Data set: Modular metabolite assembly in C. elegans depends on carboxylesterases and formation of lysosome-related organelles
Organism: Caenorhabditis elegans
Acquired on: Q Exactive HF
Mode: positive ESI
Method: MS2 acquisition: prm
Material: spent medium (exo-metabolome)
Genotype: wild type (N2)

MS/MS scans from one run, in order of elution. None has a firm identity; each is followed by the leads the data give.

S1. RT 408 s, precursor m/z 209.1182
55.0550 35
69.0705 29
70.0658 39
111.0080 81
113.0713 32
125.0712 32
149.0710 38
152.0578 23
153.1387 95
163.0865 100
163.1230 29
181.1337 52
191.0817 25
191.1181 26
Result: Low-mass fragments fit 111.0080 C5H3O3+, 70.0658 C4H8N+, 69.0705 C5H9+, 55.0550 C4H7+. Commonly read as 70.0658 (proline immonium), though other structures fit. No formula scored well. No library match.

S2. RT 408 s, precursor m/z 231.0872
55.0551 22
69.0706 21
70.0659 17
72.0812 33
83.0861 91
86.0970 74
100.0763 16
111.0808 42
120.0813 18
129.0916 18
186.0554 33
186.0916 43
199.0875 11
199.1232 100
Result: Precursor loses C6H8O6 to 55.0551. Low-mass fragments fit 129.0916 C7H13O2+, 120.0813 C8H10N+, 111.0808 C7H11O+, 100.0763 C5H10NO+, 83.0861 C6H11+, 72.0812 C4H10N+, 70.0659 C4H8N+, 69.0706 C5H9+. Commonly read as 120.0813 (phenylalanine immonium), 70.0659 (proline immonium), though other structures fit. No formula scored well. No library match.

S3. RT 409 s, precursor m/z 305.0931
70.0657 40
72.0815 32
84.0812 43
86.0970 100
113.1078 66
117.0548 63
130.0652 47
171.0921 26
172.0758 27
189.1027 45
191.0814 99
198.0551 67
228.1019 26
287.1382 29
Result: Low-mass fragments fit 130.0652 C9H8N+, 113.1078 C6H13N2+, 86.0970 C5H12N+, 84.0812 C5H10N+, 72.0815 C4H10N+, 70.0657 C4H8N+. Commonly read as 130.0652 (indole methylene), 86.0970 (leucine or isoleucine immonium), 84.0812 (lysine or pipecolate immonium), though other structures fit. No formula scored well. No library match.

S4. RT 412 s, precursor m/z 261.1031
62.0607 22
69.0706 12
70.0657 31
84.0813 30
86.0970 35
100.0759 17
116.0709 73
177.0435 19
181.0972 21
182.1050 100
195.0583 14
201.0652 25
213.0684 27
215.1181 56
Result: Low-mass fragments fit 116.0709 C5H10NO2+, 100.0759 C5H10NO+, 86.0970 C5H12N+, 84.0813 C5H10N+, 70.0657 C4H8N+, 69.0706 C5H9+, 62.0607 C2H8NO+. Commonly read as 86.0970 (leucine or isoleucine immonium), 84.0813 (lysine or pipecolate immonium), 70.0657 (proline immonium), though other structures fit. No formula scored well. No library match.

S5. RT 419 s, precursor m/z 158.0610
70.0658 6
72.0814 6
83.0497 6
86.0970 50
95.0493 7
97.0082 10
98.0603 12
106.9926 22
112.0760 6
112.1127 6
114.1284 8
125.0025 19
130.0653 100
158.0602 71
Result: Low-mass fragments fit 130.0653 C9H8N+. Commonly read as 130.0653 (indole methylene), though other structures fit. No formula scored well. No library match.

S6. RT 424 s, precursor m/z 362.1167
70.0658 100 C4H8N+
71.0691 28
86.0971 7 C5H12N+
116.0710 13 C5H10NO2+
117.0745 7 C6H13S+
120.0813 11 C8H10N+
121.0845 9
217.1341 10 C13H17N2O+
218.1374 14
219.1399 15
224.9958 8
252.9911 7
271.0011 6
345.1704 11
Result: Likely formula C17H19N3O4S ([M+H]+, ion C17H20N3O4S+). A better scan would help confirm this.

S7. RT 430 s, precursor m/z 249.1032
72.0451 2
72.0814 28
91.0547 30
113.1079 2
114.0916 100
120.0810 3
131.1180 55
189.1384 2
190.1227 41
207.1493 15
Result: Low-mass fragments fit 131.1180 C6H15N2O+, 114.0916 C6H12NO+, 91.0547 C7H7+, 72.0814 C4H10N+. Commonly read as 91.0547 (benzyl or tropylium), though other structures fit. No formula scored well. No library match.

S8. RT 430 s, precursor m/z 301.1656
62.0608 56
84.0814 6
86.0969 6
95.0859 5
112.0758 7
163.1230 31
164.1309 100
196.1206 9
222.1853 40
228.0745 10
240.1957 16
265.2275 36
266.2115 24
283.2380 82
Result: Low-mass fragments fit 163.1230 C10H15N2+, 112.0758 C6H10NO+, 95.0859 C7H11+, 86.0969 C5H12N+, 84.0814 C5H10N+, 62.0608 C2H8NO+. No formula scored well. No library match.

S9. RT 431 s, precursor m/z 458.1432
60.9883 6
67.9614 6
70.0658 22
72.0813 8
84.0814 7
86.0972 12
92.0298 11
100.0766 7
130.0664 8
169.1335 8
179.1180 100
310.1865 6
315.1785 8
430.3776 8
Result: Low-mass fragments fit 100.0766 C5H10NO+, 86.0972 C5H12N+, 84.0814 C5H10N+, 72.0813 C4H10N+, 70.0658 C4H8N+. Commonly read as 70.0658 (proline immonium), though other structures fit. No formula scored well. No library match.

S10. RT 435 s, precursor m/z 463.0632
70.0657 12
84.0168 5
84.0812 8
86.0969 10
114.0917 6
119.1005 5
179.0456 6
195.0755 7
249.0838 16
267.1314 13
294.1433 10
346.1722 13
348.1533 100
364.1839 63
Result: Low-mass fragments fit 114.0917 C6H12NO+, 86.0969 C5H12N+, 84.0812 C5H10N+, 70.0657 C4H8N+. No formula scored well. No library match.

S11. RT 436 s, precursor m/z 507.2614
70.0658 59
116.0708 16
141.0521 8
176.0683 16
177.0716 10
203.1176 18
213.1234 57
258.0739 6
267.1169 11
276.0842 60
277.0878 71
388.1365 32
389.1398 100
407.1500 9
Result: Low-mass fragments fit 116.0708 C5H10NO2+, 70.0658 C4H8N+. Commonly read as 70.0658 (proline immonium), though other structures fit. No formula scored well. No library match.

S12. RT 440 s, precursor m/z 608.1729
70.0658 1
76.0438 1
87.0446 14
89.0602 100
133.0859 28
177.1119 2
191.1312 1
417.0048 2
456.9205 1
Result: Low-mass fragments fit 133.0859 C6H13O3+, 89.0602 C4H9O2+, 87.0446 C4H7O2+. Commonly read as 133.0859 (polyethylene glycol unit), 89.0602 (polyethylene glycol unit), though other structures fit. Formula candidates: C26H30N3O14+ (91% of fragment height). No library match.

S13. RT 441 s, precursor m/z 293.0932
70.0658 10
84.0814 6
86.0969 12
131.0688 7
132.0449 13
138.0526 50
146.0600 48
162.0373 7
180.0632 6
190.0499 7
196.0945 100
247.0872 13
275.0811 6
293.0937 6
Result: Low-mass fragments fit 86.0969 C5H12N+, 84.0814 C5H10N+, 70.0658 C4H8N+. Formula candidates: C12H18N2NaO3S+ (74% of fragment height). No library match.

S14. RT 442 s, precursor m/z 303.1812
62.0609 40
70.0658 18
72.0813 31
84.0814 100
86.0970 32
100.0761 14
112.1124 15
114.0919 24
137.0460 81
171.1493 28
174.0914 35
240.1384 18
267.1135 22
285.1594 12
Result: Low-mass fragments fit 137.0460 C5H5N4O+, 114.0919 C6H12NO+, 112.1124 C7H14N+, 100.0761 C5H10NO+, 86.0970 C5H12N+, 84.0814 C5H10N+, 72.0813 C4H10N+, 70.0658 C4H8N+. Commonly read as 86.0970 (leucine or isoleucine immonium), 84.0814 (lysine or pipecolate immonium), 70.0658 (proline immonium), though other structures fit. No formula scored well. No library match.

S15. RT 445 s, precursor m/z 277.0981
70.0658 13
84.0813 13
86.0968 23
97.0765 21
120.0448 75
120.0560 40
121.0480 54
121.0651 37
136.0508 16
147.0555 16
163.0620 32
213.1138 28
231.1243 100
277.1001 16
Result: Low-mass fragments fit 121.0651 C8H9O+, 120.0560 C6H6N3+, 97.0765 C5H9N2+, 86.0968 C5H12N+, 84.0813 C5H10N+, 70.0658 C4H8N+. Commonly read as 86.0968 (leucine or isoleucine immonium), though other structures fit. No formula scored well. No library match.

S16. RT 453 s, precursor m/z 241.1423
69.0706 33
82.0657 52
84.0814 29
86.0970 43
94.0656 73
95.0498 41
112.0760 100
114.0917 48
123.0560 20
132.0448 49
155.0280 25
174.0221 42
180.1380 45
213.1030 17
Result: Low-mass fragments fit 95.0498 C6H7O+, 94.0656 C6H8N+, 86.0970 C5H12N+, 84.0814 C5H10N+, 82.0657 C5H8N+, 69.0706 C5H9+. Commonly read as 86.0970 (leucine or isoleucine immonium), 84.0814 (lysine or pipecolate immonium), though other structures fit. No formula scored well. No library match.

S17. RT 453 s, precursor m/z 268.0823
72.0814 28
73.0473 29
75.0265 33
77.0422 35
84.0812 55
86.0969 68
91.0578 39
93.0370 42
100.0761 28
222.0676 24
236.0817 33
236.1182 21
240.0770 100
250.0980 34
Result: Low-mass fragments fit 100.0761 C5H10NO+, 84.0812 C5H10N+, 72.0814 C4H10N+. Commonly read as 84.0812 (lysine or pipecolate immonium), though other structures fit. No formula scored well. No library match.

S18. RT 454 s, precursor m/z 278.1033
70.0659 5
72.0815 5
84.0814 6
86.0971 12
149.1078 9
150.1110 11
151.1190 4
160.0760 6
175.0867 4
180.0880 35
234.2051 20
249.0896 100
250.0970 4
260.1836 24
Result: Low-mass fragments fit 84.0814 C5H10N+, 70.0659 C4H8N+. No formula scored well. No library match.

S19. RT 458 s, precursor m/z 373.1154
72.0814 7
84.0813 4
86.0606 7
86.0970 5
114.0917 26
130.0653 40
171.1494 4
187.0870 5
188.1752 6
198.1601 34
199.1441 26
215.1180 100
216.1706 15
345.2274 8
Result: Low-mass fragments fit 130.0653 C9H8N+, 114.0917 C6H12NO+, 86.0970 C5H12N+, 86.0606 C4H8NO+, 72.0814 C4H10N+. Commonly read as 130.0653 (indole methylene), though other structures fit. No formula scored well. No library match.

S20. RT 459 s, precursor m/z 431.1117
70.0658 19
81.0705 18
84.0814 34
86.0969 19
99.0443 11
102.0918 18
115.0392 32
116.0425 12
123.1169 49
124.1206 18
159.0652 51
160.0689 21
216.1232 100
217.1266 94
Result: Formula candidates: C17H23N2O9S+ (84% of fragment height). The first would be C17H22N2O9S as [M+H]+. If C17H23N2O9S+: main product ions: 216.1232 C10H18NO4+, 159.0652 C7H11O4+, 123.1169 C9H15+, 115.0392 C5H7O3+, 102.0918 C5H12NO+, 99.0443 C5H7O2+, 86.0969 C5H12N+, 84.0814 C5H10N+, 81.0705 C6H9+, 70.0658 C4H8N+. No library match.

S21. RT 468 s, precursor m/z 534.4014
70.0660 11 C4H8N+
86.0973 22 C5H12N+
100.0765 11 C5H10NO+
163.1227 9 C10H15N2+
208.8807 8
388.2972 8 C23H38N3O2+
431.3425 21
449.3492 100 C25H45N4O3+
525.6819 6
Result: Best ion formula, uncertain: C29H52N5O4+. A better scan would help confirm this.

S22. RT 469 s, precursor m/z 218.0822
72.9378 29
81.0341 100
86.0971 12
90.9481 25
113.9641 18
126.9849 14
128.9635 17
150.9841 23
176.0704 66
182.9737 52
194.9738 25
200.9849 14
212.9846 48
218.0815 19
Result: Low-mass fragments fit 81.0341 C5H5O+. No formula scored well. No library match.

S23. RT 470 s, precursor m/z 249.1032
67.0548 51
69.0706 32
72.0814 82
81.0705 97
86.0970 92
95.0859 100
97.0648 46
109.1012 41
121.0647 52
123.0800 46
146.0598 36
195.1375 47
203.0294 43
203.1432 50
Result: Low-mass fragments fit 109.1012 C8H13+, 97.0648 C6H9O+, 95.0859 C7H11+, 86.0970 C5H12N+, 81.0705 C6H9+, 72.0814 C4H10N+, 69.0706 C5H9+, 67.0548 C5H7+. Commonly read as 86.0970 (leucine or isoleucine immonium), though other structures fit. No formula scored well. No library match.

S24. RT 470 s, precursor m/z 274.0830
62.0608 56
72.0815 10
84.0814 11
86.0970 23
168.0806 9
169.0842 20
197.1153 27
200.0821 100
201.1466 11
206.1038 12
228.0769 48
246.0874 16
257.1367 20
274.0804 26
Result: Precursor loses C2H2O3 to 200.0821. Low-mass fragments fit 86.0970 C5H12N+, 84.0814 C5H10N+, 72.0815 C4H10N+, 62.0608 C2H8NO+. Commonly read as 86.0970 (leucine or isoleucine immonium), though other structures fit. Formula candidates: C13H12N3O4+ (57% of fragment height). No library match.

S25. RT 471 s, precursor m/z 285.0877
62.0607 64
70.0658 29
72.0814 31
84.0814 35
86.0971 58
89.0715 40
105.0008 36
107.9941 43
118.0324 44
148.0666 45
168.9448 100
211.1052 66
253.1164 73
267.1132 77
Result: Low-mass fragments fit 89.0715 C3H9N2O+, 84.0814 C5H10N+, 72.0814 C4H10N+, 70.0658 C4H8N+, 62.0607 C2H8NO+. Commonly read as 84.0814 (lysine or pipecolate immonium), 70.0658 (proline immonium), though other structures fit. No formula scored well. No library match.

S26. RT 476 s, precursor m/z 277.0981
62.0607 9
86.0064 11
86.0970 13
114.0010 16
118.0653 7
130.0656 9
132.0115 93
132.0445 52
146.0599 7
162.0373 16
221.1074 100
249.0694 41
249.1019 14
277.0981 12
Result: Low-mass fragments fit 130.0656 C9H8N+, 118.0653 C8H8N+, 86.0970 C5H12N+, 62.0607 C2H8NO+. No formula scored well. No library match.

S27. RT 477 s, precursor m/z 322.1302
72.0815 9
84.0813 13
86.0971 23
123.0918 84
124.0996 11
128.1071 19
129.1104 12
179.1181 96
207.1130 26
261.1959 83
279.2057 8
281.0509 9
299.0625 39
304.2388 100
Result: Low-mass fragments fit 128.1071 C7H14NO+, 123.0918 C7H11N2+, 86.0971 C5H12N+, 84.0813 C5H10N+, 72.0815 C4H10N+. Commonly read as 86.0971 (leucine or isoleucine immonium), though other structures fit. No formula scored well. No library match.

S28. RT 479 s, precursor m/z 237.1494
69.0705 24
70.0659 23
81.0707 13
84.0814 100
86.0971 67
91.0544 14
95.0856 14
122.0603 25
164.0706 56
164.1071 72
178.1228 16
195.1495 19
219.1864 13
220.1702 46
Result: Low-mass fragments fit 95.0856 C7H11+, 91.0544 C7H7+, 86.0971 C5H12N+, 84.0814 C5H10N+, 81.0707 C6H9+, 70.0659 C4H8N+, 69.0705 C5H9+. Commonly read as 86.0971 (leucine or isoleucine immonium), 84.0814 (lysine or pipecolate immonium), 70.0659 (proline immonium), though other structures fit. No formula scored well. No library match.

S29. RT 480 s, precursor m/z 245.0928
62.0608 100
63.0642 19
70.0658 87 C4H8N+
81.0706 11 C6H9+
82.0738 9
86.0970 16
98.0605 19 C5H8NO+
99.0811 10
120.0811 83 C8H10N+
148.1202 11
154.0735 21 C7H10N2O2+•
166.1307 14
217.1343 10
227.1840 16
Result: Best ion formula, uncertain: C13H13N2O3+.
